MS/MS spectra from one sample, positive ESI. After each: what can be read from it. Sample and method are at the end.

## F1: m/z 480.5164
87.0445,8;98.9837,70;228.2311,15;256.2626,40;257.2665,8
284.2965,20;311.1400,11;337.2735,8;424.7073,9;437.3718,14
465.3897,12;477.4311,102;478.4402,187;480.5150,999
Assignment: Best ion formula, uncertain: C32H66NO+. Elutes at 574 s.

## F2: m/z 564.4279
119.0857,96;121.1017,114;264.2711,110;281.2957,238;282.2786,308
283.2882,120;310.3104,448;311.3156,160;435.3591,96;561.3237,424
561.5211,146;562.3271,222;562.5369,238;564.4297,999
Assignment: Low-mass fragments fit 121.1017 C9H13+, 119.0857 C9H11+. Elutes at 571 s.

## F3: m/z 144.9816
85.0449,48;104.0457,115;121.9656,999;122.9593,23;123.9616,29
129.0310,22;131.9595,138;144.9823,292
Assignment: Likely inorganic or metal-containing ion. Elutes at 573 s.

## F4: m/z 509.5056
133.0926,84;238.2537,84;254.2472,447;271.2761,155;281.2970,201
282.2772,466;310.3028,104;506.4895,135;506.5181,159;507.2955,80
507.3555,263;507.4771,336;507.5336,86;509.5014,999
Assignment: Best ion formula, uncertain: C32H65N2O2+. A better scan would help confirm this. Elutes at 585 s.

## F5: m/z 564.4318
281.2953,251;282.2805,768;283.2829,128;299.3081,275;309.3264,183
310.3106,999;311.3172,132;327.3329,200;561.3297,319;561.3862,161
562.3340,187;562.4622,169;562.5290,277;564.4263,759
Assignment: No annotation. Elutes at 566 s.

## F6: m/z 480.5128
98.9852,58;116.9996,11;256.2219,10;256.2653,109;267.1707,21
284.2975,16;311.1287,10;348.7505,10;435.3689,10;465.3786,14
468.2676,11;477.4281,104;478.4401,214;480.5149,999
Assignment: Best ion formula, uncertain: C32H66NO+. Elutes at 573 s.

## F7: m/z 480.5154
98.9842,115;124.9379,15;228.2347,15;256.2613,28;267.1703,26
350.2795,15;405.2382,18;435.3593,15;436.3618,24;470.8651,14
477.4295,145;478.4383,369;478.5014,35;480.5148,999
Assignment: Best ion formula, uncertain: C32H66NO+. Elutes at 572 s.

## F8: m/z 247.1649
83.0601,70 <C4H7N2+ (loss of C8H12N4)>;124.0875,999 <C6H10N3+ (loss of C6H9N3)>;125.0888,80;147.1148,49;148.0865,196 <C8H10N3+ (loss of C4H9N3)>
188.1289,67;205.0962,104;206.1398,187 <C10H16N5+ (loss of C2H3N)>;245.1065,135
Assignment: Best ion formula, uncertain: C12H19N6+. A better scan would help confirm this. Elutes at 585 s.

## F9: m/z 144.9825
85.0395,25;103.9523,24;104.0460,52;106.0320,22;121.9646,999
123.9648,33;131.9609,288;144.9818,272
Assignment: Likely inorganic or metal-containing ion. Elutes at 575 s.

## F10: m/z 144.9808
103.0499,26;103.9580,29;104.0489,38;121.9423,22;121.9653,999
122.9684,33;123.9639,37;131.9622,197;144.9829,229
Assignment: Likely inorganic or metal-containing ion. Elutes at 572 s.

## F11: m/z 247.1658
96.0766,48;124.0860,999 <C6H10N3+ (loss of C6H9N3)>;125.0904,185;147.0538,51;148.0837,93
165.0800,33;165.1157,39;189.1065,40;190.1176,44;206.1370,35
222.0743,46;247.1686,115 <precursor>
Assignment: Ion formula C12H19N6+; adduct and structure open. A better scan would help confirm this. Elutes at 578 s.

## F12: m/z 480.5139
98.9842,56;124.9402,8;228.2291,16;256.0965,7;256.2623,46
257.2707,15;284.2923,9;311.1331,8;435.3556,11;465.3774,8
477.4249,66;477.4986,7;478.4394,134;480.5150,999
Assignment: Best ion formula, uncertain: C32H66NO+. Elutes at 575 s.

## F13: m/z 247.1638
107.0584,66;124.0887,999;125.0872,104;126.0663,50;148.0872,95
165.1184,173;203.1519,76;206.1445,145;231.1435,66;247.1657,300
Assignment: Best ion formula, uncertain: C11H23N2O4+. A better scan would help confirm this. Elutes at 579 s.

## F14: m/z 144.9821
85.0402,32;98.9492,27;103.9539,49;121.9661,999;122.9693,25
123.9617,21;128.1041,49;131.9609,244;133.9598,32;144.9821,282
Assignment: Best ion formula, uncertain: C2H7ClO3P+. A better scan would help confirm this. Much of the strong signal is not assigned to this ion. Elutes at 571 s.

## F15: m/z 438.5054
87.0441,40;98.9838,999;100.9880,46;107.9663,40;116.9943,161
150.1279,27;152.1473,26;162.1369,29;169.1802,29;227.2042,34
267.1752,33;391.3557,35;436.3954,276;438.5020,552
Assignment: Likely inorganic or metal-containing ion. Elutes at 583 s.

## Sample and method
Organism or sample type: Homo sapiens
Mass spectrometer: maXis
Study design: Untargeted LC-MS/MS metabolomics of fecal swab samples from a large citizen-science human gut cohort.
Clinical group: unhealthy (not otherwise specified)
Extract: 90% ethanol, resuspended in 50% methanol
Material: feces
Dataset: AmericanGut3K dataset
